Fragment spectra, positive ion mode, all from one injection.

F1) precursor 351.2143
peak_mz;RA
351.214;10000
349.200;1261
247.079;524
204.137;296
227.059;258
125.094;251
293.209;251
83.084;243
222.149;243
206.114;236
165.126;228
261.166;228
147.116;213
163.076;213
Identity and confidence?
Tentative composition C20H31O5+. A better scan would help confirm this. RT 257 s.

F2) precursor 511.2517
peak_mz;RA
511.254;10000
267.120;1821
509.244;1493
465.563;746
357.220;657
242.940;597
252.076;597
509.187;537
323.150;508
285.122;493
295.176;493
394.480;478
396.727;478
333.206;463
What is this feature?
No annotation. RT 253 s.

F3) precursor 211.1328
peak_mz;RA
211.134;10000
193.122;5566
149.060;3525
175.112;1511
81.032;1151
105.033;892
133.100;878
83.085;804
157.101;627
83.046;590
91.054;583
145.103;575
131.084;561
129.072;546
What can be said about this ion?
Mass differences fit H2O to 193.122, 2 H2O to 175.112, 3 H2O to 157.101. Fragments with one fitting formula: 133.100 C10H13+, 91.054 C7H7+, 83.085 C6H11+. RT 258 s.

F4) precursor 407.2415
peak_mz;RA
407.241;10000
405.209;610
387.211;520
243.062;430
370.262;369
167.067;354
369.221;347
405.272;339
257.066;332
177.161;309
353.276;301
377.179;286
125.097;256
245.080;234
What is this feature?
Tentative composition C21H36NaO6+. A better scan would help confirm this. RT 267 s.

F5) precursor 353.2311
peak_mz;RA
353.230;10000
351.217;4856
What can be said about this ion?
Candidate ion formulas, none certain: C20H33O5+, score 0.40. RT 258 s.

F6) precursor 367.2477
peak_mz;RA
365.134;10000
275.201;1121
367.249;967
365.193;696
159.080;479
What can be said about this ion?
Tentative composition C21H35O5+. A better scan would help confirm this. Some main peaks are unassigned, so the spectrum may be mixed. RT 264 s.

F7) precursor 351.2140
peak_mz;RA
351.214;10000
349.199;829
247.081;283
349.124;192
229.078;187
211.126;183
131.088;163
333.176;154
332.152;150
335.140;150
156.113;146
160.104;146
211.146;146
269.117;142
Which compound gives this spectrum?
Tentative composition C18H32NaO5+. Another ion of the same compound would help confirm this. RT 255 s.

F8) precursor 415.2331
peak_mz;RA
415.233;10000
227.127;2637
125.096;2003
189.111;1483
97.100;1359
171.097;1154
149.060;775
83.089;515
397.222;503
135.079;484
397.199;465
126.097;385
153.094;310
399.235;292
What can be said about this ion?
Mass differences fit H2O to 397.222. Tentative composition C21H35O8+. RT 251 s.

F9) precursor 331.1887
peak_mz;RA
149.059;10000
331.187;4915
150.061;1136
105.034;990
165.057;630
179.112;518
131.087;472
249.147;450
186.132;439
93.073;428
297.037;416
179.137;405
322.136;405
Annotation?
Tentative composition C18H28NaO4+. A better scan would help confirm this. RT 270 s.

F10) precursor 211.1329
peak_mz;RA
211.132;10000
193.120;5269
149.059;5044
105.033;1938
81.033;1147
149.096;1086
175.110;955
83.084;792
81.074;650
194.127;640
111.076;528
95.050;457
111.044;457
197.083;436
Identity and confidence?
Composition C12H19O3+; not identified further. RT 259 s.
Possible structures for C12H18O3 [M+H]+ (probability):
  0.10 4,7-dioxadispiro[4.0.46.45]tetradecan-11-one, O=C1CCCC2(CCCO2)C12CCCO2
  0.06 4,7-dioxadispiro[4.0.56.35]tetradecan-14-one, O=C1CCC2(CCCCO2)C12CCCO2
  0.84 not listed

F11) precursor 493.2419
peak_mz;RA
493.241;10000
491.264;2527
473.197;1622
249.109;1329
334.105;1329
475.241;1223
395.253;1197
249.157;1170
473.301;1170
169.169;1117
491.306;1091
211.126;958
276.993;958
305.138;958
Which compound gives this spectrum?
Tentative composition C24H38NaO9+. Another ion of the same compound would help confirm this. RT 272 s.

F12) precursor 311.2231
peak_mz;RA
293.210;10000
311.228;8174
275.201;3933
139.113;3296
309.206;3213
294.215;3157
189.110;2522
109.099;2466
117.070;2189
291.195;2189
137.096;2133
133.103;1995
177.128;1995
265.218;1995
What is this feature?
Mass differences fit 2 H2O to 275.201, CH2O2 to 265.218. Fragments with one fitting formula: 137.096 C9H13O+. RT 259 s.

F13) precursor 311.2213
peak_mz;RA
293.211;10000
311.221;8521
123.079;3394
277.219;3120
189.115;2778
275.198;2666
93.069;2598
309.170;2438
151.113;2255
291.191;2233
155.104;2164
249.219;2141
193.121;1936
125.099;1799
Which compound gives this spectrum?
Mass differences fit H2O to 293.211. Likely formula C18H30O4 ([M+H]+, ion C18H31O4+). RT 257 s.

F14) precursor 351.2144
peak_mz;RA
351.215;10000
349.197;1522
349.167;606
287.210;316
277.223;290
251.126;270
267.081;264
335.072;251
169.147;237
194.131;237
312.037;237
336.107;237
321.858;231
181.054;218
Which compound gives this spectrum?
Tentative composition C20H31O5+. A better scan would help confirm this. RT 254 s.

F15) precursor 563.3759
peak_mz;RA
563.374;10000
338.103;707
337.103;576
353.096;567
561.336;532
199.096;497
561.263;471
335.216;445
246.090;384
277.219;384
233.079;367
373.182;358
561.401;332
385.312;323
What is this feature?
Tentative composition C27H56NaO10+. Another ion of the same compound would help confirm this. RT 273 s.

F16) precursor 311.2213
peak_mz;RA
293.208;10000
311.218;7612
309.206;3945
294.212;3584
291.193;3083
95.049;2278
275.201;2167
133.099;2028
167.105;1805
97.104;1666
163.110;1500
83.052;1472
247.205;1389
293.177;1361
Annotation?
Mass differences fit CH2O2 + H2O to 247.205. Fragments with one fitting formula: 95.049 C6H7O+. RT 254 s.

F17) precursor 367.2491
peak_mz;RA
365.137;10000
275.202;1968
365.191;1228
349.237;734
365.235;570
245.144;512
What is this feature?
Tentative composition C21H35O5+. A better scan would help confirm this. Some main peaks are unassigned, so the spectrum may be mixed. RT 268 s.

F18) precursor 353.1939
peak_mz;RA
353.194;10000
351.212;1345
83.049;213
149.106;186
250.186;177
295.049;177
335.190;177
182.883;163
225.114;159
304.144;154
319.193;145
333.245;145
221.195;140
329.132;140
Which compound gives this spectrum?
Tentative composition C17H30NaO6+. Another ion of the same compound would help confirm this. RT 275 s.

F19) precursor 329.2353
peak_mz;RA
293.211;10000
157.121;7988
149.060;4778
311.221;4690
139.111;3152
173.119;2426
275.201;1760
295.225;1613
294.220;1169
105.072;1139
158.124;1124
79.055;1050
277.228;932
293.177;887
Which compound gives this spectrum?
Unknown. RT 260 s.

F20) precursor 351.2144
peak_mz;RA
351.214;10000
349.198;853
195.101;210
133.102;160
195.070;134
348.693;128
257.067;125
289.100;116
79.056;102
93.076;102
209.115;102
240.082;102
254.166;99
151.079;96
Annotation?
Tentative composition C20H31O5+. A better scan would help confirm this. RT 259 s.

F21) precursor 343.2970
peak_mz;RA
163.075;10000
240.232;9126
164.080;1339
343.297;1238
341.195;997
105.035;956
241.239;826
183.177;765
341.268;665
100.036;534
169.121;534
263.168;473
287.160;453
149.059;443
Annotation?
Tentative composition C19H39N2O3+. A better scan would help confirm this. RT 269 s.

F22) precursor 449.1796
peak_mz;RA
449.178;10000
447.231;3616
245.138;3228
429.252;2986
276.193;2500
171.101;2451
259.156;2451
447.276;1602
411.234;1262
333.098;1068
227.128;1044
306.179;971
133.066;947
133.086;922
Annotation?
Tentative composition C21H30NaO9+. A better scan would help confirm this. RT 261 s.

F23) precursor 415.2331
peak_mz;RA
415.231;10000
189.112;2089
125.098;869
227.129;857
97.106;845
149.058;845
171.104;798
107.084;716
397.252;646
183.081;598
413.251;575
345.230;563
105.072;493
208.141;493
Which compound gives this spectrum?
Tentative composition C21H35O8+. A better scan would help confirm this. RT 252 s.

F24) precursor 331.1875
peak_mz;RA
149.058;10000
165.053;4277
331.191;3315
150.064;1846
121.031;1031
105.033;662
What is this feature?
Tentative composition C18H28NaO4+. A better scan would help confirm this. RT 266 s.

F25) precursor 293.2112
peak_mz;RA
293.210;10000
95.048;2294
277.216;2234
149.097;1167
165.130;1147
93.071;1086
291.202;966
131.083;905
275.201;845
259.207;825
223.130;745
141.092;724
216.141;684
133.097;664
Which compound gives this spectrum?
Mass differences fit H2O to 275.201. Tentative composition C18H29O3+. RT 254 s.

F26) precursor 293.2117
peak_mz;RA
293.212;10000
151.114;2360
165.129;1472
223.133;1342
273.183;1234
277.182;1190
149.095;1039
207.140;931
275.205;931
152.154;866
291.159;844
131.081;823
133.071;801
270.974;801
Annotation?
Composition C18H29O3+; not identified further. A better scan would help confirm this. RT 255 s.

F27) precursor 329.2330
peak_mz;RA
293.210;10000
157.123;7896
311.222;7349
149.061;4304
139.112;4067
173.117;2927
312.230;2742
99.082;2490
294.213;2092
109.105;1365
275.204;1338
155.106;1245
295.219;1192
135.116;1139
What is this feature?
Mass differences fit H2O to 311.222, 2 H2O to 293.210. Likely formula C18H32O5 ([M+H]+, ion C18H33O5+). RT 256 s.

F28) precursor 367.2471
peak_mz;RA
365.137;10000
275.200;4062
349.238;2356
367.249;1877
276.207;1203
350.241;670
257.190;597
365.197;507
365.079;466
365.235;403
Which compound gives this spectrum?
Tentative composition C21H35O5+. RT 267 s.

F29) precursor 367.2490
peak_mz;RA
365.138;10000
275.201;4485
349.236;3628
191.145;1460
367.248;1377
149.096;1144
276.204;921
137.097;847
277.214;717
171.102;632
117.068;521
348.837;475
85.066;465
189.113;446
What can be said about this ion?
Tentative composition C21H35O5+. A better scan would help confirm this. RT 267 s.

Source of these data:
MS platform: maXis
Run type: blank
Dataset: Danone fermentation study
